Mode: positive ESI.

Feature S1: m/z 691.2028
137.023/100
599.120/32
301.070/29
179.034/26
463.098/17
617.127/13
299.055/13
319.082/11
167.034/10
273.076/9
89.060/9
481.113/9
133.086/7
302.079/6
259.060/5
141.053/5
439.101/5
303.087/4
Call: Low-mass fragments fit 133.086 C6H13O3+, 89.060 C4H9O2+. It comes off at 337 s.

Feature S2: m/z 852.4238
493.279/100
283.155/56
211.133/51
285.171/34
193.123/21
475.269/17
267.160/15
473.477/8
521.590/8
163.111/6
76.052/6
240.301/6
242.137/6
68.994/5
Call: Ion C39H66NO19+, likely [M+NH4]+ of C39H62O19; structure open. (p = 0.70). It comes off at 352 s.
Assigned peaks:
  163.111 C11H15O+
  193.123 C12H17O2+
  211.133 C12H19O3+
  267.160 C15H23O4+
  283.155 C15H23O5+
  285.171 C15H25O5+
  475.269 C27H39O7+
  493.279 C27H41O8+

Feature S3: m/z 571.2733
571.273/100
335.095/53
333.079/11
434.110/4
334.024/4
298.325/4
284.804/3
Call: Tentative composition C26H44NaO12+. (p = 0.90). It comes off at 293 s.
Assigned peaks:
  333.079 C11H18NaO10+
  335.095 C11H20NaO10+
  571.273 precursor

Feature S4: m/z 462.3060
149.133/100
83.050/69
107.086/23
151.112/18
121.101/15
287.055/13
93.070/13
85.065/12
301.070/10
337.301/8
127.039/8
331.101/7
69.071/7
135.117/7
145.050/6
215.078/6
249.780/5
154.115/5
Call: Ion C23H44NO8+, likely [M+NH4]+ of C23H40O8; structure open. This scan alone may not settle the call. (p = 0.76). It comes off at 298 s.
Assigned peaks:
  69.071 C5H9+
  83.050 C5H7O+
  85.065 C5H9O+
  93.070 C7H9+
  107.086 C8H11+
  121.101 C9H13+
  127.039 C6H7O3+
  135.117 C10H15+
  145.050 C6H9O4+
  149.133 C11H17+
  151.112 C10H15O+

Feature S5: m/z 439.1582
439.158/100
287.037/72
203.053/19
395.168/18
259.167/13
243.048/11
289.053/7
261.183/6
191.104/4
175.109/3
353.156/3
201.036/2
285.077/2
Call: Ion C19H28NaO10+, likely [M+Na]+ of C19H28O10; structure open. This scan alone may not settle the call. (p = 0.87). It comes off at 299 s.
Assigned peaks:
  175.109 C10H16NaO+
  191.104 C10H16NaO2+
  203.053 C6H12NaO6+
  243.048 C8H12NaO7+
  259.167 C15H24NaO2+
  261.183 C15H26NaO2+
  287.037 C9H12NaO9+
  289.053 C9H14NaO9+
  353.156 C16H26NaO7+ loss of C3H2O3
  395.168 C18H28NaO8+ loss of CO2
  439.158 precursor

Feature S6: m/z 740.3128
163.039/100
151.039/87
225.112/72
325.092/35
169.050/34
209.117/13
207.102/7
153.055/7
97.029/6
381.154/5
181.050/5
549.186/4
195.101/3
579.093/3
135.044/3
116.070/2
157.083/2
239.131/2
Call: Tentative composition C35H50NO16+. (p = 0.51). It comes off at 328 s.
Assigned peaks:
  97.029 C5H5O2+
  151.039 C8H7O3+
  153.055 C8H9O3+
  163.039 C9H7O3+
  169.050 C8H9O4+
  181.050 C9H9O4+
  207.102 C12H15O3+
  209.117 C12H17O3+
  225.112 C12H17O4+
  325.092 C15H17O8+
  381.154 C19H25O8+

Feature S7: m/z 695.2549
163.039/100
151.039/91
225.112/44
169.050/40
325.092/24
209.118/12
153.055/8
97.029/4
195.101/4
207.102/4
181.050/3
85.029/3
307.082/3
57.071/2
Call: Tentative composition C33H43O16+. (p = 0.73). It comes off at 328 s.
Assigned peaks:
  97.029 C5H5O2+
  151.039 C8H7O3+
  153.055 C8H9O3+
  163.039 C9H7O3+
  169.050 C8H9O4+
  195.101 C11H15O3+
  209.118 C12H17O3+
  225.112 C12H17O4+
  325.092 C15H17O8+

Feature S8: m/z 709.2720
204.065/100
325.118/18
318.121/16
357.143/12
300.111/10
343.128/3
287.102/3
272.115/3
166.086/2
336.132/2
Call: Tentative composition C35H41N4O12+. (p = 0.58). It comes off at 302 s.
Assigned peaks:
  204.065 C11H10NO3+
  300.111 C16H16N2O4+•
  318.121 C16H18N2O5+•
  325.118 C18H17N2O4+
  357.143 C19H21N2O5+
Ranked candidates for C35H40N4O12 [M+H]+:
  COC(=O)C1C(=O)c2c([nH]c(Cc3[nH]c(C=O)c(C)c3CCO)c2C)C1c1[nH]c(CC2NC(=O)C(C(O)CO)=C2C(=O)O)c(C)c1CCC(=O)O (in silico): 0.12
  something else: 0.88

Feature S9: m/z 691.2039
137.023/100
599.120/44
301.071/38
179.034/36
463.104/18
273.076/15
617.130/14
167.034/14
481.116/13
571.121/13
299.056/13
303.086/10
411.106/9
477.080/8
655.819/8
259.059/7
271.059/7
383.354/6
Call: Ranked ion formulas (unconfirmed): C36H35O14+ (score 0.25, explains 82%). It comes off at 322 s.

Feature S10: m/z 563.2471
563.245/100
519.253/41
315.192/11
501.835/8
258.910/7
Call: The ion is C27H40NaO11+. This scan alone may not settle the call. It comes off at 349 s.

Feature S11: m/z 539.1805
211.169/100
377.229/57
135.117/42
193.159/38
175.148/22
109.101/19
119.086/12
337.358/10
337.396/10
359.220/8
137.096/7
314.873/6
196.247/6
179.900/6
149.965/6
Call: Ion C22H35O13S+, likely [M+H]+ of C22H34O13S; structure open. (p = 0.77). It comes off at 338 s.
Assigned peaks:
  109.101 C8H13+
  119.086 C9H11+
  135.117 C10H15+
  137.096 C9H13O+
  175.148 C13H19+
  193.159 C13H21O+
  211.169 C13H23O2+

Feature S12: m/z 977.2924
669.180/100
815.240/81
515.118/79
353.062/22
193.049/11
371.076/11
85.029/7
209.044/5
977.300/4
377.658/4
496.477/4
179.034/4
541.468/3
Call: Tentative composition C45H53O24+. (p = 0.58). It comes off at 296 s.
Assigned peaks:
  85.029 C4H5O2+
  193.049 C10H9O4+
  209.044 C10H9O5+
  371.076 C19H15O8+
  515.118 C25H23O12+
  669.180 C33H33O15+
  815.240 C39H43O19+
  977.300 precursor

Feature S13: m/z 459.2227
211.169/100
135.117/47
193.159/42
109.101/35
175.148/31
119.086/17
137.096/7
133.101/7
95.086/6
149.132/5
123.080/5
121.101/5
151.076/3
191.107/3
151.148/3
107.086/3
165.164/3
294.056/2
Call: [M+H]+ of C22H34O10; a weak lead is CC1=CC(=O)CC(C)(C)C1CCC(C)OC1OC(COC(=O)CC(=O)O)C(O)C(O)C1O or something close to it. Likely class: Fatty Acyls. (p = 0.69). It comes off at 313 s.
Assigned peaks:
  95.086 C7H11+
  109.101 C8H13+
  119.086 C9H11+
  121.101 C9H13+
  123.080 C8H11O+
  133.101 C10H13+
  135.117 C10H15+
  137.096 C9H13O+
  149.132 C11H17+
  175.148 C13H19+
  193.159 C13H21O+
  211.169 C13H23O2+
Ranked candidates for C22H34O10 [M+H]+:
  CC1=CC(=O)CC(C)(C)C1CCC(C)OC1OC(COC(=O)CC(=O)O)C(O)C(O)C1O: 0.69
  something else: 0.31

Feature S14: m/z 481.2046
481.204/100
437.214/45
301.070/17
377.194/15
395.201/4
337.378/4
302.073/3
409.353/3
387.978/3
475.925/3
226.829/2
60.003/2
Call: Ion C22H34NaO10+, likely [M+Na]+ of C22H34O10; structure open. This scan alone may not settle the call. (p = 0.92). It comes off at 314 s.
Assigned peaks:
  377.194 C19H30NaO6+
  437.214 C21H34NaO8+ loss of CO2
  481.204 precursor
Ranked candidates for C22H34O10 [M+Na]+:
  CC1=CC(=O)CC(C)(C)C1CCC(C)OC1OC(COC(=O)CC(=O)O)C(O)C(O)C1O: 0.15
  something else: 0.85

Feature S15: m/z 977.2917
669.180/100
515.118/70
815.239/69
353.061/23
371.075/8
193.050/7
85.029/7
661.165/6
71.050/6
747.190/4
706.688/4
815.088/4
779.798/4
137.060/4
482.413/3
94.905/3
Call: Tentative composition C45H53O24+. (p = 0.58). It comes off at 297 s.
Assigned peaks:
  71.050 C4H7O+
  85.029 C4H5O2+
  193.050 C10H9O4+
  371.075 C19H15O8+
  515.118 C25H23O12+
  669.180 C33H33O15+
  815.239 C39H43O19+

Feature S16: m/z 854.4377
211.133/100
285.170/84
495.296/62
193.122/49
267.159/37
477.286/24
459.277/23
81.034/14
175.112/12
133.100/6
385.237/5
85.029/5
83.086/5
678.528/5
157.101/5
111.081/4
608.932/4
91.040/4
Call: Tentative composition C39H68NO19+. (p = 0.68). It comes off at 331 s.
Assigned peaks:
  81.034 C5H5O+
  83.086 C6H11+
  85.029 C4H5O2+
  91.040 C3H7O3+
  111.081 C7H11O+
  157.101 C12H13+
  175.112 C12H15O+
  193.122 C12H17O2+
  211.133 C12H19O3+
  267.159 C15H23O4+
  285.170 C15H25O5+
  385.237 C24H33O4+
  477.286 C27H41O7+
  495.296 C27H43O8+

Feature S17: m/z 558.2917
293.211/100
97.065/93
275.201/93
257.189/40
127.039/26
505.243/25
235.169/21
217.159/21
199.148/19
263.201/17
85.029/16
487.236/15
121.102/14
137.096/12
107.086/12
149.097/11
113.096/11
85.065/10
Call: Ranked ion formulas (unconfirmed): C27H44NO11+ (score 0.76, explains 96%); C28H48NO6S2+ (score 0.08, explains 100%). Top candidate: [M+NH4]+ of C27H40O11. Under C27H44NO11+: fragments: 505.243 C27H37O9+, 293.211 C18H29O3+, 275.201 C18H27O2+, 263.201 C17H27O2+, 257.189 C18H25O+, 235.169 C15H23O2+, 217.159 C15H21O+, 199.148 C15H19+, 149.097 C10H13O+, 137.096 C9H13O+, 127.039 C6H7O3+, 121.102 C9H13+, 113.096 C7H13O+, 107.086 C8H11+, 97.065 C6H9O+, 85.065 C5H9O+, 85.029 C4H5O2+. It comes off at 348 s.

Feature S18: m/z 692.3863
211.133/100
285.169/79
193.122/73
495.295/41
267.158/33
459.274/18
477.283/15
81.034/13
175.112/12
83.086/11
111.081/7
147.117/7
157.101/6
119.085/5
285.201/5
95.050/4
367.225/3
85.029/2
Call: Probably MGDG 24:4;O4, C33H54O14, as [M+NH4]+. (p = 0.80). It comes off at 355 s.
Assigned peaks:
  81.034 C5H5O+
  83.086 C6H11+
  95.050 C6H7O+
  111.081 C7H11O+
  119.085 C9H11+
  147.117 C11H15+
  157.101 C12H13+
  175.112 C12H15O+
  193.122 C12H17O2+
  211.133 C12H19O3+
  267.158 C15H23O4+
  285.169 C15H25O5+
  495.295 C27H43O8+

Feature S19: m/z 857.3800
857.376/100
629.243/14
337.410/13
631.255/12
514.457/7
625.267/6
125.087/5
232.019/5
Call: Tentative composition C39H62NaO19+. This ion alone may not settle the call. (p = 0.73). It comes off at 350 s.
Assigned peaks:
  625.267 C25H46NaO16+
  631.255 C27H44NaO15+
  857.376 precursor

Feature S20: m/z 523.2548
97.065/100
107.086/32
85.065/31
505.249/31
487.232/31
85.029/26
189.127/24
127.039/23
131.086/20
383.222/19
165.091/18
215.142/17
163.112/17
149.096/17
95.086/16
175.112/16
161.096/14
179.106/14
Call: Tentative composition C27H39O10+. (p = 0.63). It comes off at 347 s.
Assigned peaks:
  85.029 C4H5O2+
  85.065 C5H9O+
  95.086 C7H11+
  97.065 C6H9O+
  107.086 C8H11+
  127.039 C6H7O3+
  131.086 C10H11+
  149.096 C10H13O+
  161.096 C11H13O+
  163.112 C11H15O+
  165.091 C10H13O2+
  175.112 C12H15O+
  179.106 C11H15O2+
  189.127 C13H17O+
  215.142 C15H19O+
  383.222 C24H31O4+
  487.232 C27H35O8+ loss of 2 H2O

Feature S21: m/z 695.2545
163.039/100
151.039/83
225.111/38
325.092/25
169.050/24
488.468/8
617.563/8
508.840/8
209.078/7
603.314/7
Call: Tentative composition C33H43O16+. (p = 0.73). It comes off at 331 s.
Assigned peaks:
  151.039 C8H7O3+
  163.039 C9H7O3+
  169.050 C8H9O4+
  325.092 C15H17O8+

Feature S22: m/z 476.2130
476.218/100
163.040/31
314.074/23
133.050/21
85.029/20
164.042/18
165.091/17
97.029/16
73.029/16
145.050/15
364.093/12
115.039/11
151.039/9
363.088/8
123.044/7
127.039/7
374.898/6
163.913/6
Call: Ranked ion formulas (unconfirmed): C21H34NO11+ (score 0.72, explains 68%). Under C21H34NO11+: main product ions: 314.074 C9H16NO11+, 165.091 C10H13O2+, 163.040 C9H7O3+, 151.039 C8H7O3+, 145.050 C6H9O4+, 133.050 C5H9O4+, 127.039 C6H7O3+, 123.044 C7H7O2+, 115.039 C5H7O3+, 97.029 C5H5O2+, 85.029 C4H5O2+, 73.029 C3H5O2+. It comes off at 291 s.

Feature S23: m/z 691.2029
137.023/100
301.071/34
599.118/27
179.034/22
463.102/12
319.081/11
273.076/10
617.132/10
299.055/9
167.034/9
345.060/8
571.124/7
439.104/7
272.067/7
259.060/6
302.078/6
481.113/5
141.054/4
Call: Ranked ion formulas (unconfirmed): C36H35O14+ (score 0.70, explains 90%). Top candidate: [M+H]+ of C36H34O14. Under C36H35O14+: peaks explained: 617.132 C32H25O13+, 571.124 C31H23O11+, 481.113 C25H21O10+, 463.102 C25H19O9+, 439.104 C23H19O9+, 345.060 C17H13O8+, 319.081 C16H15O7+, 301.071 C16H13O6+, 299.055 C16H11O6+, 273.076 C15H13O5+, 259.060 C14H11O5+, 179.034 C9H7O4+, 167.034 C8H7O4+, 141.054 C7H9O3+, 137.023 C7H5O3+. It comes off at 335 s.

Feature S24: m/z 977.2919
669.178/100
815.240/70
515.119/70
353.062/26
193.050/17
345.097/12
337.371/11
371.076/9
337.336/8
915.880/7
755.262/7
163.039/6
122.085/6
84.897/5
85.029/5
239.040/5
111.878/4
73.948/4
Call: Tentative composition C45H53O24+. (p = 0.58). It comes off at 295 s.
Assigned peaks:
  85.029 C4H5O2+
  163.039 C9H7O3+
  193.050 C10H9O4+
  239.040 C7H11O9+
  345.097 C18H17O7+
  371.076 C19H15O8+
  515.119 C25H23O12+
  815.240 C39H43O19+

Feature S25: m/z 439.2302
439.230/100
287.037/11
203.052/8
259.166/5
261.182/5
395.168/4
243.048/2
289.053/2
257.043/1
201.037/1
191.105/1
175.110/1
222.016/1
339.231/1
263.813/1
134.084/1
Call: Ion C21H36NaO8+, likely [M+Na]+ of C21H36O8; structure open. Likely class: Prenol lipids. (p = 0.99). It comes off at 300 s.
Assigned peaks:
  175.110 C10H16NaO+
  191.105 C10H16NaO2+
  201.037 C6H10NaO6+
  203.052 C6H12NaO6+
  243.048 C8H12NaO7+
  259.166 C15H24NaO2+
  261.182 C15H26NaO2+
  395.168 C18H28NaO8+ loss of C3H8
  439.230 precursor

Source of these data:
Species: Hemigraphis
Acquired on: Orbitrap Fusion
Study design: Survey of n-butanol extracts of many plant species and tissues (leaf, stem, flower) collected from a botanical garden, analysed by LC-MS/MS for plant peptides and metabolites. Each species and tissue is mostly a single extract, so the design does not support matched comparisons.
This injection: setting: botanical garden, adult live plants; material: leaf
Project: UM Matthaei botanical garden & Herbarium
Tags: Plant peptides
